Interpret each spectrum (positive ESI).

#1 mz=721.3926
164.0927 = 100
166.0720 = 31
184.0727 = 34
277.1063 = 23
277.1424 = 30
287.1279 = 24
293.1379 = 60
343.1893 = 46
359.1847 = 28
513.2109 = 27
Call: Small ions: 166.0720 C6H8N5O+, 164.0927 C7H10N5+. No confident formula. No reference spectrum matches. Observed at 10.7 min.

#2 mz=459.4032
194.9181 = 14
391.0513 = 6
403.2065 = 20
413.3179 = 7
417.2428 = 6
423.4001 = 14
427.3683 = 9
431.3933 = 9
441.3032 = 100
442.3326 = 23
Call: Ion formula probably C27H55O5+. This scan alone may not settle the call. Much of the strong signal is not assigned to this ion. Observed at 10.8 min.

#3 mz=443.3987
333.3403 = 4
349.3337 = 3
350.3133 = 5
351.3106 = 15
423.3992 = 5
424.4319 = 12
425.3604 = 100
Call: Ion formula probably C27H53O4+. What was isolated is the M+2 isotope of that ion. Observed at 10.8 min.

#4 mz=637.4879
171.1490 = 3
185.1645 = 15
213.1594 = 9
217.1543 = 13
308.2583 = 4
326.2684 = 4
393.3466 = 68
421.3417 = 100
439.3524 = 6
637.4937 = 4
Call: Candidate ion formulas, none certain: C35H65N4O6+ 0.13. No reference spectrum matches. Observed at 10.8 min.

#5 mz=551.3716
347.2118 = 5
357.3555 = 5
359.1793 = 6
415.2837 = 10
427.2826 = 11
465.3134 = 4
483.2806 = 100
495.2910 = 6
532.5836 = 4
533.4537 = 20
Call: Ion formula probably C35H51O5+. This scan alone may not settle the call. Much of the strong signal is not assigned to this ion. Observed at 10.9 min.

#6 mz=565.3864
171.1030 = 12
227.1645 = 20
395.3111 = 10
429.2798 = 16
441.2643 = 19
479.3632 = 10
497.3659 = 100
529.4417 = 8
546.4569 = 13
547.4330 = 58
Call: Ion formula probably C36H53O5+. This scan alone may not settle the call. Observed at 10.9 min.

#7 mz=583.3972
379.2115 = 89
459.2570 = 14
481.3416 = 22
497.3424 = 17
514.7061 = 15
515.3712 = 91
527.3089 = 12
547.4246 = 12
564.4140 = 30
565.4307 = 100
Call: Composition C36H55O6+; not identified further. This scan alone may not settle the call. Observed at 10.9 min.

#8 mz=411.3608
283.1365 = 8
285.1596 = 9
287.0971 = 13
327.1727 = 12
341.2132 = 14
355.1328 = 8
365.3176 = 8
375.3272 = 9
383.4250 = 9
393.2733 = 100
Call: Ion formula probably C29H47O+. This scan alone may not settle the call. Much of the strong signal is not assigned to this ion. Observed at 10.9 min.

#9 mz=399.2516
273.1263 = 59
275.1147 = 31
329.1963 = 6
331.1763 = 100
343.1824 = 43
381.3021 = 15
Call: Composition C25H35O4+; not identified further. This scan alone may not settle the call. Much of the strong signal is not assigned to this ion. Observed at 10.9 min.

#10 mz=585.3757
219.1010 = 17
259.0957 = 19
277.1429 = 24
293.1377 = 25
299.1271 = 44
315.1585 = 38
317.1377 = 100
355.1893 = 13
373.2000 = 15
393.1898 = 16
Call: Ion formula probably C35H53O7+. Observed at 10.9 min.
Annotated peaks: 219.1010 C13H15O3+; 259.0957 C15H15O4+; 277.1429 C16H21O4+; 293.1377 C16H21O5+; 299.1271 C18H19O4+; 315.1585 C19H23O4+; 317.1377 C18H21O5+; 355.1893 C22H27O4+; 373.2000 C22H29O5+; 393.1898 C21H29O7+ (C14H24 lost)

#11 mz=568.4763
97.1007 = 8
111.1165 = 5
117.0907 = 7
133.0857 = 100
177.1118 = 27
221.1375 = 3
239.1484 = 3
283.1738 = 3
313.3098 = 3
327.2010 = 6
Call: [M+NH4]+ of C30H62O8; a weak lead is CCCCCCCCCCCCCCCCOCCOCCOCCOCCOCCOCCOCCO or something close to it. Likely class: Organooxygen compounds. Observed at 10.9 min.
Chance of each structure for C30H62O8 [M+NH4]+: CCCCCCCCCCCCCCCCOCCOCCOCCOCCOCCOCCOCCO (0.64); other (0.36)
Annotated peaks: 97.1007 C7H13+; 111.1165 C8H15+; 117.0907 C6H13O2+; 327.2010 C14H31O8+

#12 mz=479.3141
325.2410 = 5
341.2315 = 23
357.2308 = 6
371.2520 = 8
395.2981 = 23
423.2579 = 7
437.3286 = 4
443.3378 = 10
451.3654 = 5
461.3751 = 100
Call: Ion formula probably C31H43O4+. This ion alone may not settle the call. Much of the strong signal is not assigned to this ion. Observed at 10.9 min.

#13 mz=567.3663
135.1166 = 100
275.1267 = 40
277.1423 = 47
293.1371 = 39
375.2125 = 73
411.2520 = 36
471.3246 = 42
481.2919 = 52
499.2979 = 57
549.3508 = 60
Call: Ion C35H51O6+, likely [M+H]+ of C35H50O6; structure open. Observed at 11.0 min.
Annotated peaks: 135.1166 C10H15+; 275.1267 C16H19O4+; 277.1423 C16H21O4+; 293.1371 C16H21O5+; 411.2520 C26H35O4+ (C9H16O2 lost); 471.3246 C33H43O2+ (C2H8O4 lost); 481.2919 C30H41O5+ (C5H10O lost)

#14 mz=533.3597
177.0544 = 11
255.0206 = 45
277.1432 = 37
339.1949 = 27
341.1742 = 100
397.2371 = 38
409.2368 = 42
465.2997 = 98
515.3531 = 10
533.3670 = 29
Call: Ion formula probably C35H49O4+. Observed at 11.0 min.
Annotated peaks: 177.0544 C10H9O3+; 277.1432 C16H21O4+; 339.1949 C22H27O3+ (C13H22O lost); 341.1742 C21H25O4+ (C14H24 lost); 397.2371 C25H33O4+ (C10H16 lost); 409.2368 C26H33O4+ (C9H16 lost); 465.2997 C30H41O4+ (C5H8 lost); 533.3670 C35H49O4+ (precursor)

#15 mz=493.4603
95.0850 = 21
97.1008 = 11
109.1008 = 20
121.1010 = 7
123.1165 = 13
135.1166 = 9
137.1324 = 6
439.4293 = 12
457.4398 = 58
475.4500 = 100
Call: A weak lead: FA 32:2;O, C32H60O3, [M+H]+. Observed at 11.0 min.
Annotated peaks: 95.0850 C7H11+; 97.1008 C7H13+; 109.1008 C8H13+; 121.1010 C9H13+; 123.1165 C9H15+; 135.1166 C10H15+; 137.1324 C10H17+; 439.4293 C32H55+ (3 H2O lost); 457.4398 C32H57O+ (2 H2O lost); 475.4500 C32H59O2+ (H2O lost)

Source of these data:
Source given for the study: soil microbial community
Acquired on: LTQ Orbitrap Velos Pro
Material: arid grassland soil
Method: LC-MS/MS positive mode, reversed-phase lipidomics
Time: 180 min after wet-up
Treatment: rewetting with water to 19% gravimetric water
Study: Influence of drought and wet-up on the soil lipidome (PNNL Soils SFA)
